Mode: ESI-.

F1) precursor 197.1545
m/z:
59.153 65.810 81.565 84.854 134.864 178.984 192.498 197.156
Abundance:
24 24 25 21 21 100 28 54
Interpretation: Best ion formula, uncertain: C12H21O2-. Some main peaks are unassigned, so the spectrum may be mixed. The spectrum may be mixed. Retention 0.2 min. CE 40.

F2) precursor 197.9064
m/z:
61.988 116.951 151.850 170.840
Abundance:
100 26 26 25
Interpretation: Likely inorganic or metal-containing ion. Retention 0.2 min. CE 40.

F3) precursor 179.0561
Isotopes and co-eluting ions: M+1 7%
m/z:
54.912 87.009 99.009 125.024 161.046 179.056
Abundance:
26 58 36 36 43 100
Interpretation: C6H11O6-; most likely C6H12O6 as [M-H]-. No structure assigned. Retention 0.2 min. CE 30.
Peak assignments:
87.009: C3H3O3- (loss of C3H8O3)
99.009: C4H3O3- (loss of C2H8O3)
125.024: C6H5O3- (loss of 3 H2O)
161.046: C6H9O5- (loss of H2O)
179.056: C6H11O6- precursor
Possible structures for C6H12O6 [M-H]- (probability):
myo-Inositol, OC1C(O)C(O)C(O)C(O)C1O (0.37)
other (0.63)

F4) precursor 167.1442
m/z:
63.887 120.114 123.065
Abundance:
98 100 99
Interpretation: Best ion formula, uncertain: C11H19O-. Some main peaks are unassigned, so the spectrum may be mixed. The spectrum may be mixed. Retention 0.2 min. CE 40.

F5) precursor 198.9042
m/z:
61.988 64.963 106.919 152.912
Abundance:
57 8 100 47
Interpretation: Likely inorganic or metal-containing ion. Retention 0.2 min. CE 40.

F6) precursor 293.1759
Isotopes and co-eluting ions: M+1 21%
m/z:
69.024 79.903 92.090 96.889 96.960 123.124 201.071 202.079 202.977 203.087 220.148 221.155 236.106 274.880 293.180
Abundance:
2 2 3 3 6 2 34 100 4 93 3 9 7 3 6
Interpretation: Best ion formula, uncertain: C17H25O4-. Some main peaks are unassigned, so the spectrum may be mixed. Retention 0.2 min. CE 40.

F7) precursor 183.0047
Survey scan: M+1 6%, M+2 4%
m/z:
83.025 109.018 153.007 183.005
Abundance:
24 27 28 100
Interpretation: Ion formula C6H3N2O5-; adduct and structure open. Retention 0.2 min. CE 40.
Peak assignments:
83.025: C3H3N2O- (loss of C3O4)
109.018: C5H3NO2-•
183.005: C6H3N2O5- precursor

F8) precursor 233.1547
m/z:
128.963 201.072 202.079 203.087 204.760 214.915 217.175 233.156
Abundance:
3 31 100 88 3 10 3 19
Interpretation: Best ion formula, uncertain: C15H21O2-. Some main peaks are unassigned, so the spectrum may be mixed. The spectrum may be mixed. Retention 0.3 min. CE 40.

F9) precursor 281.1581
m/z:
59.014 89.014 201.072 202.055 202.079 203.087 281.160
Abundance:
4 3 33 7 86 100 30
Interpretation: Probably not a sample metabolite as such: calcium adduct ion, CaC18H25-. The spectrum may be mixed. Retention 0.4 min. CE 40.

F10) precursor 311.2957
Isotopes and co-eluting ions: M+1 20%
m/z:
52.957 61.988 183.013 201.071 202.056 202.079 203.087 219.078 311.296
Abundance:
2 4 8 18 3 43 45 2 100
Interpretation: C20H39O2-; most likely C20H40O2 as [M-H]-. No structure assigned. Retention 0.4 min. CE 40.

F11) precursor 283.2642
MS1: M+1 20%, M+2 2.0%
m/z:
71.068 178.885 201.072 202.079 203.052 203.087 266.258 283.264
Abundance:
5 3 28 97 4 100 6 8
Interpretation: Ion formula C18H35O2-; adduct and structure open. Some main peaks are unassigned, so the spectrum may be mixed. Retention 0.4 min. CE 40.

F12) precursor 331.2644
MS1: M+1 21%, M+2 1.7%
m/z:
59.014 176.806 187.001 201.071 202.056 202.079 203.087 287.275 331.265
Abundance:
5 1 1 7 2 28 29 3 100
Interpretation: Ion formula C22H35O2-; adduct and structure open. Retention 0.4 min. CE 40.

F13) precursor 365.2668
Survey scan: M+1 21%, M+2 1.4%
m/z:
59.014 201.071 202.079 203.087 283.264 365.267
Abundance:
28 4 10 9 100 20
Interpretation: Ranked ion formulas (unconfirmed): C20H36F3O2- (score 0.15, explains 65%). Retention 0.4 min. CE 40.

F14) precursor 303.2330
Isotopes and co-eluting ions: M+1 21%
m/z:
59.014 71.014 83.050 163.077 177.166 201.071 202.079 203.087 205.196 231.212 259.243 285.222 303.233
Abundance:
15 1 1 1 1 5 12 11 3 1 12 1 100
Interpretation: C20H31O2-; most likely C20H32O2 as [M-H]-. No structure assigned. Retention 0.4 min. CE 40.
Peak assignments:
59.014: C2H3O2-
83.050: C5H7O-
205.196: C15H25- (loss of C5H6O2)
231.212: C17H27- (loss of C3H4O2)
259.243: C19H31- (loss of CO2)
285.222: C20H29O- (loss of H2O)
303.233: C20H31O2- precursor

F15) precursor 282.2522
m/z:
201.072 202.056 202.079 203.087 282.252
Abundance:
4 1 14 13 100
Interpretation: Ion formula C18H33O2-; adduct and structure open. The selected precursor is its M+1 isotope peak. Retention 0.4 min. CE 40.

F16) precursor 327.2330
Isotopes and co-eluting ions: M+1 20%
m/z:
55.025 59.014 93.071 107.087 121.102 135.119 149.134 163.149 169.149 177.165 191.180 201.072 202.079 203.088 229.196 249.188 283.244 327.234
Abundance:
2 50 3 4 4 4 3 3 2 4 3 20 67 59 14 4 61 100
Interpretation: Ion formula C22H31O2-; adduct and structure open. Retention 0.4 min. CE 40.

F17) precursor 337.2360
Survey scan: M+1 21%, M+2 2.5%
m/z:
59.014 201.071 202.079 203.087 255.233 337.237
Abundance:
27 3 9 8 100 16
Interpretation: Best ion formula, uncertain: C18H34NaO4-. This ion alone may not settle the call. Retention 0.4 min. CE 40.
Peak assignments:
59.014: C2H3O2-
255.233: C16H31O2- (loss of C2H3NaO2)
337.237: C18H34NaO4- precursor

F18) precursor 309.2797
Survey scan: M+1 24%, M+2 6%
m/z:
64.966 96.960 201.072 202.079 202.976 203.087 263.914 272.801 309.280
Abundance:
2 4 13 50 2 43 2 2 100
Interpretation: C20H37O2-; most likely C20H38O2 as [M-H]-. No structure assigned. Some main peaks are unassigned, so the spectrum may be mixed. Retention 0.4 min. CE 40.

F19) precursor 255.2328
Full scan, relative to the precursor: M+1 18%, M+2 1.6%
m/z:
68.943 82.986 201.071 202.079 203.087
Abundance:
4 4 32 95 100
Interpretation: C16H31O2-; most likely C16H32O2 as [M-H]-. No structure assigned. Some main peaks are unassigned, so the spectrum may be mixed. Retention 0.4 min. CE 40.

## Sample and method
Acquired on: Thermo Orbitrap Exploris 120
Study design: Intestinal epithelial cell-specific TIGAR knockout mice were compared with floxed control mice to test whether accumulation of 6-phosphogluconate and lactate seen in TIGAR-knockout cells is conserved in vivo. Colon tissue from three mice per genotype was analysed by untargeted metabolomics.
This injection: method: QC scan range m/z 150-400; run type: pooled QC; chromatography: HILIC; Atlantis Premier BEH Z-HILIC Column (2.1 × 100 mm, 1.7 μm); material: Colon
Data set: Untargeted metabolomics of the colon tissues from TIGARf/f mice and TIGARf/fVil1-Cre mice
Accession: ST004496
